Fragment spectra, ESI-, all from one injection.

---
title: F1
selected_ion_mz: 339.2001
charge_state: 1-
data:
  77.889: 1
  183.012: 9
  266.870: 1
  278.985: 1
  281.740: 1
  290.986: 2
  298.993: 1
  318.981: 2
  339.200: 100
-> Likely formula C19H32O3S ([M-H]-, ion C19H31O3S-). It comes off at 5.0 min.

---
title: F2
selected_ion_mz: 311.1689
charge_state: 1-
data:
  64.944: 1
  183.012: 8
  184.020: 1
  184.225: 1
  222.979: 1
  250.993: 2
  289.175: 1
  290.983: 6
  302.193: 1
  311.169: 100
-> Likely formula C17H28O3S ([M-H]-, ion C17H27O3S-). It comes off at 5.1 min.

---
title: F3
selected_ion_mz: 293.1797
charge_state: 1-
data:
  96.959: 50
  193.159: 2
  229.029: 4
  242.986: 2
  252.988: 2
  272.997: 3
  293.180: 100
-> Likely formula C14H30O4S ([M-H]-, ion C14H29O4S-). It comes off at 5.2 min.

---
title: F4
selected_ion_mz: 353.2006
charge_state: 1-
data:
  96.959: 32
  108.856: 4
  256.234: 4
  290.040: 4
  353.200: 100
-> Composition C16H33O6S-; not identified further. This ion alone may not settle the call. It comes off at 5.2 min.

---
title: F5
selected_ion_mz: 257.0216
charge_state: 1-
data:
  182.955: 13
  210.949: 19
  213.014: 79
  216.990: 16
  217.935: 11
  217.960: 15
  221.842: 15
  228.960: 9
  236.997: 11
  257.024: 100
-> Reads as nickel adduct ion (NiC6H16N2O3Cl-). It comes off at 5.2 min.

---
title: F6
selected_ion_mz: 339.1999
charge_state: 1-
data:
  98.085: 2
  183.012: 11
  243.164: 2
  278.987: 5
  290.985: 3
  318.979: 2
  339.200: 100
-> Likely formula C19H32O3S ([M-H]-, ion C19H31O3S-). It comes off at 5.2 min.

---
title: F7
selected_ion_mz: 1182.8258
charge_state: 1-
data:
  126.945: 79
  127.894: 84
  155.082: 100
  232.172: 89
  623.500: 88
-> Best ion formula, uncertain: C62H108N11O11-. This ion alone may not settle the call. Some main peaks are unassigned, so the spectrum may be mixed. It comes off at 5.2 min.

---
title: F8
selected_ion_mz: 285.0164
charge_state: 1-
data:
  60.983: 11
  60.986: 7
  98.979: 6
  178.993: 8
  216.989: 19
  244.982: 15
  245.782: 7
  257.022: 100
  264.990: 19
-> Precursor loses CO to 257.022. Tentative formulas, best first: C14H9N2OS2- 0.09. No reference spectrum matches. It comes off at 5.2 min.

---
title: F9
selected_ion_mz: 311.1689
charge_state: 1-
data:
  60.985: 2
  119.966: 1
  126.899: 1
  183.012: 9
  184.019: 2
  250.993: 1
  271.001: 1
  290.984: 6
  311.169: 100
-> Likely formula C17H28O3S ([M-H]-, ion C17H27O3S-). It comes off at 5.3 min.

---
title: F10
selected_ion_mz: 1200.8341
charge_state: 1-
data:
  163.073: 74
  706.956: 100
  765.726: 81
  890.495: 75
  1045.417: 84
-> Best ion formula, uncertain: C62H110N11O12-. It comes off at 5.3 min.

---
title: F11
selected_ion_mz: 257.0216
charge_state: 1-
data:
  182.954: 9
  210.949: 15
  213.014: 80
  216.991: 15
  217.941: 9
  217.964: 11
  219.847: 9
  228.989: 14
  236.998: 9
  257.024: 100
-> Reads as nickel adduct ion (NiC6H16N2O3Cl-). It comes off at 5.4 min.

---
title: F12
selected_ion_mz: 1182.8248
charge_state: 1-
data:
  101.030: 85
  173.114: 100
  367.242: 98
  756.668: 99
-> Best ion formula, uncertain: C62H108N11O11-. This ion alone may not settle the call. It comes off at 5.4 min.
Peak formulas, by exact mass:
367.242: C12H31N8O5-

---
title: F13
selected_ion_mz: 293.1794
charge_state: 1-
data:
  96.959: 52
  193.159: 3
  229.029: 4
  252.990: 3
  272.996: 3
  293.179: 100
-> Likely formula C14H30O4S ([M-H]-, ion C14H29O4S-). It comes off at 5.5 min.

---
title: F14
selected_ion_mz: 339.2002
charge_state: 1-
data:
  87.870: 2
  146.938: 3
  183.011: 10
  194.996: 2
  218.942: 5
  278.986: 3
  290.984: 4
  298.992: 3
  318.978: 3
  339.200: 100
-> Likely formula C19H32O3S ([M-H]-, ion C19H31O3S-). It comes off at 5.6 min.

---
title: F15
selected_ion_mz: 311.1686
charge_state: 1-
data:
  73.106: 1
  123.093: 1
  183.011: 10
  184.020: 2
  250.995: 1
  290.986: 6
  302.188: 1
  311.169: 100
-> Composition C17H27O3S-; not identified further. It comes off at 5.6 min.

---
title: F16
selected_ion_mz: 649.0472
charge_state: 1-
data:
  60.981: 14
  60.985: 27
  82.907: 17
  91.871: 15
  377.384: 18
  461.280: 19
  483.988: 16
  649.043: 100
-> Reads as inorganic or metal-containing ion. It comes off at 5.7 min.

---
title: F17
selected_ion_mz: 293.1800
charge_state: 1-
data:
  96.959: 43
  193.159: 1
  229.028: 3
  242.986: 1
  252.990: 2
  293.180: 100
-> Likely formula C14H30O4S ([M-H]-, ion C14H29O4S-). It comes off at 5.7 min.

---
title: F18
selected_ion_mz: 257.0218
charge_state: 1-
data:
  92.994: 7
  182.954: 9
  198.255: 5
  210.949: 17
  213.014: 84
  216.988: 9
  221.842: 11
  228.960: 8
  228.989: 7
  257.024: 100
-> Reads as nickel adduct ion (NiC6H16N2O3Cl-). It comes off at 5.7 min.

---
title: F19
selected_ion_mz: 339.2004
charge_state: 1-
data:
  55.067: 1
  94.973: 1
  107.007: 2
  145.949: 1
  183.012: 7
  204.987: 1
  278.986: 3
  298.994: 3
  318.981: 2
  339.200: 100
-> Best ion formula, uncertain: C19H31O3S-. This scan alone may not settle the call. It comes off at 5.7 min.

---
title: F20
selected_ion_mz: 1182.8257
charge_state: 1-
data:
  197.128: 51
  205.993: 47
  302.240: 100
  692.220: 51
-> Best ion formula, uncertain: C62H108N11O11-. This ion alone may not settle the call. It comes off at 5.8 min.

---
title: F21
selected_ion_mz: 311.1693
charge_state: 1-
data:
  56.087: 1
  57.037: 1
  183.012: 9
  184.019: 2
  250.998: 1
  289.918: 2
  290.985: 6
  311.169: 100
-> Composition C17H27O3S-; not identified further. It comes off at 5.8 min.

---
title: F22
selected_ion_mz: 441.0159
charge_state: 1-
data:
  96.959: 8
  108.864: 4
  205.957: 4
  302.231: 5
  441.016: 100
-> Reads as inorganic or metal-containing ion. It comes off at 5.9 min.

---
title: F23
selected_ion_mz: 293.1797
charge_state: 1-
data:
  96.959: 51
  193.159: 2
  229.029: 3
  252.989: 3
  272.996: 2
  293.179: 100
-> Likely formula C14H30O4S ([M-H]-, ion C14H29O4S-). It comes off at 5.9 min.

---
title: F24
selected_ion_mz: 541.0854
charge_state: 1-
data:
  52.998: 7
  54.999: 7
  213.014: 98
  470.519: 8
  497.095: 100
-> Tentative formulas, best first: C30H16F3N2O3S- 0.25. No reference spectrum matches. It comes off at 6.0 min.

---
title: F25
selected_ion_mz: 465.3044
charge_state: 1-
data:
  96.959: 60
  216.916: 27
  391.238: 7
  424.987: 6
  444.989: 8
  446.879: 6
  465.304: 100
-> Composition C27H45O4S-; not identified further. It comes off at 6.0 min.

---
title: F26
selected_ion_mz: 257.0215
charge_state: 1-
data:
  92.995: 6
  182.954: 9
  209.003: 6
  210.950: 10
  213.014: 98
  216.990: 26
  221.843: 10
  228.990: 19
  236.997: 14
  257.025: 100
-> Reads as nickel adduct ion (NiC6H16N2O3Cl-). This scan alone may not settle the call. It comes off at 6.1 min.

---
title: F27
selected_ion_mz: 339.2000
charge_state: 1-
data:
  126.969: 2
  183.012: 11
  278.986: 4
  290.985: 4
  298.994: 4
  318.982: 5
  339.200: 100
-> Likely formula C19H32O3S ([M-H]-, ion C19H31O3S-). It comes off at 6.1 min.

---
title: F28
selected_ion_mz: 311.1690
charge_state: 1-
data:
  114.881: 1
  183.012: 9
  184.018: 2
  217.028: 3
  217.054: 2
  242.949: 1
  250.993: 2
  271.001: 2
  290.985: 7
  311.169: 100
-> Likely formula C17H28O3S ([M-H]-, ion C17H27O3S-). It comes off at 6.2 min.

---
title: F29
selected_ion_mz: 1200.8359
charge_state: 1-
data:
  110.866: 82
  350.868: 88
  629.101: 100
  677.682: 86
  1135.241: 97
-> Best ion formula, uncertain: C62H110N11O12-. Some main peaks are unassigned, so the spectrum may be mixed. It comes off at 6.2 min.

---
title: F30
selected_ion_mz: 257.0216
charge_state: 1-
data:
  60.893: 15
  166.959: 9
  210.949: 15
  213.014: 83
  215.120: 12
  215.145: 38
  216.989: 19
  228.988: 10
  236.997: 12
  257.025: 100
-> Reads as nickel adduct ion (NiC6H16N2O3Cl-). This scan alone may not settle the call. It comes off at 6.3 min.

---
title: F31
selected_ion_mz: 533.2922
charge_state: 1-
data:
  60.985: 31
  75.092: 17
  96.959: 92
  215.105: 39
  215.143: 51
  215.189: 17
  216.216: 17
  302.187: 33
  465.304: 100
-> Best ion formula, uncertain: C28H46NaO6S-. This ion alone may not settle the call. It comes off at 6.3 min.

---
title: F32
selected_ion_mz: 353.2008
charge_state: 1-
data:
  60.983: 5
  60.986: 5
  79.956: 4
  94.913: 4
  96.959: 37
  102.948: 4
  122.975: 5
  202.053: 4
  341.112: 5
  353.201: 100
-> Composition C16H33O6S-; not identified further. This ion alone may not settle the call. It comes off at 6.3 min.

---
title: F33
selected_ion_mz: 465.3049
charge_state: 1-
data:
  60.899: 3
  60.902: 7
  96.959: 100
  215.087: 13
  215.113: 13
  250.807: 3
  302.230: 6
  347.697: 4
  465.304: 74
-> Composition C27H45O4S-; not identified further. It comes off at 6.4 min.

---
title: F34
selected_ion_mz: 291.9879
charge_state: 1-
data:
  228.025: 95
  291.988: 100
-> Best ion formula, uncertain: C8H4F6NO2S-. It comes off at 6.4 min.
Structure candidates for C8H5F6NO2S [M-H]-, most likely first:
3,5-bis(trifluoromethyl)benzenesulfonamide, NS(=O)(=O)c1cc(C(F)(F)F)cc(C(F)(F)F)c1, p=0.11
1-(sulfinoamino)-3,5-bis(trifluoromethyl)benzene, O=S(O)Nc1cc(C(F)(F)F)cc(C(F)(F)F)c1, p=0.04
other, p=0.85
Peak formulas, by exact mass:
291.988: C8H4F6NO2S- precursor
228.025: C8H4F6N-

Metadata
Source: Mus musculus
MS platform: Thermo Q Exactive HF-X Orbitrap
Strain: C57BL/6J
Method: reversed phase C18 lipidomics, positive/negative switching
Material: liver
Extract: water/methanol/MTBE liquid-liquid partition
Genotype: p53 K316P mutant
Sample metadata: experimental factor(s): p53 K316P m/m
Project: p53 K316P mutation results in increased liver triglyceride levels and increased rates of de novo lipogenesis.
